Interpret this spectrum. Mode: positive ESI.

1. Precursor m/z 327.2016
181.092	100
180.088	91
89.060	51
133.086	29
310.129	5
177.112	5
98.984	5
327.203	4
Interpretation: Best ion formula, uncertain: C14H31O8+. RT 173 s.

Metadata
Organism or sample type: Pseudo-nitzschia cuspidata
Acquired on: Q Exactive
Sample: treatment: jasmonic acid; method: Q Exactive
Data set: 220420 PcuspJA EnvMetabOrbi
Keywords: Ocean
